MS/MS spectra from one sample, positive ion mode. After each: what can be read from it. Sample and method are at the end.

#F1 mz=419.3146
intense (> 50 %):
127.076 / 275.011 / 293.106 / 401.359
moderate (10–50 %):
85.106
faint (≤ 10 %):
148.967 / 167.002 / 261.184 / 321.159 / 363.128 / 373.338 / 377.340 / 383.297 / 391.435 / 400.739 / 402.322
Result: Ion formula probably C26H43O4+. Some main peaks are unassigned, so the spectrum may be mixed. Retention 13.9 min.

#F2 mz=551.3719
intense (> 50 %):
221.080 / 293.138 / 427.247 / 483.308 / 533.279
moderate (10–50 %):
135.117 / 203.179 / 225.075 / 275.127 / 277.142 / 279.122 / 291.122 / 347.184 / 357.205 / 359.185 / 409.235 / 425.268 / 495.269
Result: Ion formula probably C35H51O5+. Retention 13.9 min.
Structure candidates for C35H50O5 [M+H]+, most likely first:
6% CC(C)=CCCC1(C)C(CC=C(C)C)CC2(CC=C(C)C)C(=O)C1(C(=O)C(C)C)C(=O)C1=C2OC(C)(C)C2OC12 (in silico)
4% CC(C)=CCCC(C)=CCC12CC3C(C4OC4(C)C)C(CC=C(C)C)(C1=O)C(=O)C(C(=O)C(C)C)(C2=O)C3(C)C
90% not listed
Assigned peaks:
483.308 = C30H43O5+ (C5H8 lost)
427.247 = C26H35O5+
425.268 = C27H37O4+
409.235 = C26H33O4+
359.185 = C21H27O5+
357.205 = C22H29O4+
347.184 = C20H27O5+
293.138 = C16H21O5+
291.122 = C16H19O5+
279.122 = C15H19O5+
277.142 = C16H21O4+
275.127 = C16H19O4+
225.075 = C11H13O5+
221.080 = C12H13O4+
203.179 = C15H23+
135.117 = C10H15+

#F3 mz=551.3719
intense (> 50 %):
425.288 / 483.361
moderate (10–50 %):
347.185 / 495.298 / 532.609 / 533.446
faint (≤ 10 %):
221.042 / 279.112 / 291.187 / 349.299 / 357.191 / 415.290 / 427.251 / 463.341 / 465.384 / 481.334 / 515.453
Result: Ion formula probably C35H51O5+. A better scan would help confirm this. Some main peaks are unassigned, so the spectrum may be mixed. Retention 13.9 min.

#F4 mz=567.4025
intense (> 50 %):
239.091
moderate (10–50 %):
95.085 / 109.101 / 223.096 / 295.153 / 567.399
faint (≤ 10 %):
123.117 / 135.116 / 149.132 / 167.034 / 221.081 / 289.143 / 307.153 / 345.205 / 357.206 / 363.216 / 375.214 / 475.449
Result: [M+H]+ of C36H54O5; a weak lead is Furoadhyperforin B, CCC(C)C(=O)C12C(=O)C3=C(OC(C(C)(C)O)C3)C(CC=C(C)C)(CC(CC=C(C)C)C1(C)CCC=C(C)C)C2=O or something close to it. Retention 13.9 min.
Assigned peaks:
567.399 = precursor
375.214 = C22H31O5+
363.216 = C21H31O5+
357.206 = C22H29O4+
345.205 = C21H29O4+
307.153 = C17H23O5+
295.153 = C16H23O5+
289.143 = C17H21O4+
239.091 = C12H15O5+
223.096 = C12H15O4+
221.081 = C12H13O4+
167.034 = C8H7O4+
149.132 = C11H17+
135.116 = C10H15+
123.117 = C9H15+
109.101 = C8H13+
95.085 = C7H11+

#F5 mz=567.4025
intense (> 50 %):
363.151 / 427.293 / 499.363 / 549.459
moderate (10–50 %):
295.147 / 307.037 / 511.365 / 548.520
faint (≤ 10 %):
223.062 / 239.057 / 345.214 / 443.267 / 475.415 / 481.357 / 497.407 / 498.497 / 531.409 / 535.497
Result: Ion formula C36H55O5+; adduct and structure open. A better scan would help confirm this. Some main peaks are unassigned, so the spectrum may be mixed. Retention 13.9 min.

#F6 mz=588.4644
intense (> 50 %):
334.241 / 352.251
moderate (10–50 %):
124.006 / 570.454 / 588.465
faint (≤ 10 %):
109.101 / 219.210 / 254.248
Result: [M+H]+ of C33H65NO5S; a weak lead is CCCCCCC=CCCCCCCCC(=O)NC(CS(=O)(=O)O)C(O)CCCCCCCCCCCCCC or something close to it. Class: Fatty Acyls. Retention 13.9 min.
Structure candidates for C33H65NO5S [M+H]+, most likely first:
59% CCCCCCC=CCCCCCCCC(=O)NC(CS(=O)(=O)O)C(O)CCCCCCCCCCCCCC
41% not listed
Assigned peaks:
588.465 = precursor
570.454 = C33H64NO4S+ (H2O lost)
352.251 = C17H38NO4S+
334.241 = C17H36NO3S+
124.006 = C2H6NO3S+

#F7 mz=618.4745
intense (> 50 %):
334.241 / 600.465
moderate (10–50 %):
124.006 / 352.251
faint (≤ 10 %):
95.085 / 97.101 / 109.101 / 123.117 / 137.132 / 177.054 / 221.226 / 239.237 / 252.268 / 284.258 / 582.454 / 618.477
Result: [M+H]+ of C34H67NO6S; a weak lead is CCCCCCCCCCCC=CCCCCCCC(O)C(=O)NC(CS(=O)(=O)O)C(O)CCCCCCCCCC or something close to it. Retention 13.9 min.
Assigned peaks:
618.477 = precursor
600.465 = C34H66NO5S+ (H2O lost)
352.251 = C17H38NO4S+
334.241 = C17H36NO3S+
284.258 = C17H34NO2+
177.054 = C10H9O3+
124.006 = C2H6NO3S+
123.117 = C9H15+
109.101 = C8H13+
95.085 = C7H11+

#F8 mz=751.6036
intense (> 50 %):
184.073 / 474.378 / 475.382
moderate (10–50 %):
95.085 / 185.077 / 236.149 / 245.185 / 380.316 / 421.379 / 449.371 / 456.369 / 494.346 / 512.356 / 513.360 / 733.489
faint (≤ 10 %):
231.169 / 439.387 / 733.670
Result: Low-mass fragments fit 95.085 C7H11+. No formula scored well. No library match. Retention 14.0 min.

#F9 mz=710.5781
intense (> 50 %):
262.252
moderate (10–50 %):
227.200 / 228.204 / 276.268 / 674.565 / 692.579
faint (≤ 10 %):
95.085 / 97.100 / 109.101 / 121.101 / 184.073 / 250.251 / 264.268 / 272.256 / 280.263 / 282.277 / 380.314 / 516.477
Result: Low-mass fragments fit 121.101 C9H13+, 109.101 C8H13+, 95.085 C7H11+. No formula scored well. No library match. Retention 14.0 min.

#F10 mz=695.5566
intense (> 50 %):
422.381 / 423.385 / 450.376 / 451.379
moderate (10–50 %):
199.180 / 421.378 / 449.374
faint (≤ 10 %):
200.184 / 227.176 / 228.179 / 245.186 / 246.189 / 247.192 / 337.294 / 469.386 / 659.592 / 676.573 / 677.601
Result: Reads as inorganic or metal-containing ion. A better scan would help confirm this. Retention 14.0 min.

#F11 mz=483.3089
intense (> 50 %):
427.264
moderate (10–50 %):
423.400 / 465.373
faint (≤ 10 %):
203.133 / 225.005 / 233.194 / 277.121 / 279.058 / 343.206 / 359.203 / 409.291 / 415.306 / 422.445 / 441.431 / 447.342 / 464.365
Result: Ion formula probably C30H43O5+. A better scan would help confirm this. Retention 14.0 min.

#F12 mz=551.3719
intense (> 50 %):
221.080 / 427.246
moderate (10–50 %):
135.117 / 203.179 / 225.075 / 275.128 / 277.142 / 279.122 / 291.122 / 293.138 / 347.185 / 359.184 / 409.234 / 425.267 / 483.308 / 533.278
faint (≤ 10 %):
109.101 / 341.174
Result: Ion formula probably C35H51O5+. Class: Prenol lipids. Retention 14.0 min.
Structure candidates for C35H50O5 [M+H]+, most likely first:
6% CC(C)=CCCC1(C)C(CC=C(C)C)CC2(CC=C(C)C)C(=O)C1(C(=O)C(C)C)C(=O)C1=C2OC(C)(C)C2OC12 (in silico)
4% CC(C)=CCCC(C)=CCC12CC3C(C4OC4(C)C)C(CC=C(C)C)(C1=O)C(=O)C(C(=O)C(C)C)(C2=O)C3(C)C
90% not listed
Assigned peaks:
483.308 = C30H43O5+ (C5H8 lost)
427.246 = C26H35O5+
425.267 = C27H37O4+
409.234 = C26H33O4+
359.184 = C21H27O5+
347.185 = C20H27O5+
341.174 = C21H25O4+
293.138 = C16H21O5+
291.122 = C16H19O5+
279.122 = C15H19O5+
277.142 = C16H21O4+
275.128 = C16H19O4+
225.075 = C11H13O5+
221.080 = C12H13O4+
203.179 = C15H23+
135.117 = C10H15+
109.101 = C8H13+

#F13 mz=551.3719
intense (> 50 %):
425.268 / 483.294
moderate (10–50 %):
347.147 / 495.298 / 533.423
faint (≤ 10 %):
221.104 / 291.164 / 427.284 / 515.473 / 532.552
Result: Ion formula probably C35H51O5+. A better scan would help confirm this. Some main peaks are unassigned, so the spectrum may be mixed. Retention 14.0 min.

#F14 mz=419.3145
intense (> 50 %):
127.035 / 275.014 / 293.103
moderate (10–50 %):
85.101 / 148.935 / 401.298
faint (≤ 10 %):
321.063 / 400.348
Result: Ion formula probably C26H43O4+. Some main peaks are unassigned, so the spectrum may be mixed. Retention 14.0 min.

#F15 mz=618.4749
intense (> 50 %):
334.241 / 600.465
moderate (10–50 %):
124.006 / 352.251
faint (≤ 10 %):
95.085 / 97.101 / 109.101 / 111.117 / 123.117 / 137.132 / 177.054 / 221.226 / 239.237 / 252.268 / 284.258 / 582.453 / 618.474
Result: [M+H]+ of C34H67NO6S; a weak lead is CCCCCCCCCCCC=CCCCCCCC(O)C(=O)NC(CS(=O)(=O)O)C(O)CCCCCCCCCC or something close to it. Class: Fatty Acyls. Retention 14.1 min.
Assigned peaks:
618.474 = precursor
600.465 = C34H66NO5S+ (H2O lost)
582.453 = C34H64NO4S+ (2 H2O lost)
352.251 = C17H38NO4S+
334.241 = C17H36NO3S+
284.258 = C17H34NO2+
124.006 = C2H6NO3S+
123.117 = C9H15+
109.101 = C8H13+
95.085 = C7H11+

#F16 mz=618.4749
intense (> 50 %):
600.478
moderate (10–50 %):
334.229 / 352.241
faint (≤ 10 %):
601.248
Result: Ion formula C34H68NO6S+; adduct and structure open. A better scan would help confirm this. Some main peaks are unassigned, so the spectrum may be mixed. Retention 14.1 min.

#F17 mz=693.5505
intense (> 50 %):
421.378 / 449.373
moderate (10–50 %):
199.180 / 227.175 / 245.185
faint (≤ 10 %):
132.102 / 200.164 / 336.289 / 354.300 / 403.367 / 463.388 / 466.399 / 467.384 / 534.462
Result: Low-mass fragments fit 132.102 C6H14NO2+. Tentative formulas, best first: C37H78N2O7P+ (score 0.18, explains 100%). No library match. Retention 14.1 min.

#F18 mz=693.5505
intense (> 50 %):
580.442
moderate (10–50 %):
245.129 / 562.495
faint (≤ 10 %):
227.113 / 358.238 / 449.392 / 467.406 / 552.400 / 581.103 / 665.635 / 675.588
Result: Tentative formulas, best first: C37H78N2O7P+ (score 0.24, explains 80%). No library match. Retention 14.1 min.

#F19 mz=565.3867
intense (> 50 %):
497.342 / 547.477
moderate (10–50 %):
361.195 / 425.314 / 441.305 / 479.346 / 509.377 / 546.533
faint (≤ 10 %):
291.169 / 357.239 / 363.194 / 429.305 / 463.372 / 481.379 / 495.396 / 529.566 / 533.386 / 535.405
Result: Ion formula C36H53O5+; adduct and structure open. A better scan would help confirm this. Some main peaks are unassigned, so the spectrum may be mixed. Retention 14.2 min.

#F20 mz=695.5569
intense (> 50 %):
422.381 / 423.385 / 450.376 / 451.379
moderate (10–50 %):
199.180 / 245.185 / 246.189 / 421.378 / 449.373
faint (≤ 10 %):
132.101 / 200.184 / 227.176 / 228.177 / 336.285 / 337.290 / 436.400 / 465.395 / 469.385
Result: Reads as inorganic or metal-containing ion. A better scan would help confirm this. Retention 14.2 min.

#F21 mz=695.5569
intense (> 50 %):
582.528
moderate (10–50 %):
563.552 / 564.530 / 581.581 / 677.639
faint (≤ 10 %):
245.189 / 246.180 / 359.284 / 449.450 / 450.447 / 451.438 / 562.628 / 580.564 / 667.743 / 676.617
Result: Reads as inorganic or metal-containing ion. A better scan would help confirm this. Retention 14.2 min.

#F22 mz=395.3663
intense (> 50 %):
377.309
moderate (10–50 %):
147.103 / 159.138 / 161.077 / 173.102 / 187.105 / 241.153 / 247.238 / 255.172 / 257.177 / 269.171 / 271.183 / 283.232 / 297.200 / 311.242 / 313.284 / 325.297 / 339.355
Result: Ion formula probably C29H47+. A better scan would help confirm this. Some main peaks are unassigned, so the spectrum may be mixed. Retention 14.2 min.

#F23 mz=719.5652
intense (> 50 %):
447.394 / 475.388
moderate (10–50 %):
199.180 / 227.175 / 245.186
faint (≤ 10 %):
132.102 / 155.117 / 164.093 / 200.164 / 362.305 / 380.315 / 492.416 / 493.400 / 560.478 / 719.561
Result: Low-mass fragments fit 132.102 C6H14NO2+. Tentative formulas, best first: C39H80N2O7P+ (score 0.17, explains 96%). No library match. Retention 14.2 min.

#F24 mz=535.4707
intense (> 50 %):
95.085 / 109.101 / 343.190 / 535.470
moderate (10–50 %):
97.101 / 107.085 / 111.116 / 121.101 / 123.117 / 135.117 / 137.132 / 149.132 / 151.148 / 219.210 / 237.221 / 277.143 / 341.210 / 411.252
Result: Low-mass fragments fit 151.148 C11H19+, 149.132 C11H17+, 137.132 C10H17+, 135.117 C10H15+, 123.117 C9H15+, 121.101 C9H13+, 111.116 C8H15+, 109.101 C8H13+, 107.085 C8H11+, 97.101 C7H13+, 95.085 C7H11+. No formula scored well. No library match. Retention 14.2 min.

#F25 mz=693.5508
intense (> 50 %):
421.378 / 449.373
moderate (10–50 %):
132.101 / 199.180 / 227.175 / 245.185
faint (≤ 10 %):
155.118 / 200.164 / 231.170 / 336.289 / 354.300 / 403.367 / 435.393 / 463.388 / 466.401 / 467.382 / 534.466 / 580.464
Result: Low-mass fragments fit 132.101 C6H14NO2+. Tentative formulas, best first: C37H78N2O7P+ (score 0.17, explains 94%). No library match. Retention 14.3 min.

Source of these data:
Source given for the study: soil microbial community
Acquired on: LTQ Orbitrap Velos Pro
This injection: time: 90 min after wet-up; method: LC-MS/MS positive mode, reversed-phase lipidomics; treatment: rewetting with water to 19% gravimetric water; material: arid grassland soil
Dataset: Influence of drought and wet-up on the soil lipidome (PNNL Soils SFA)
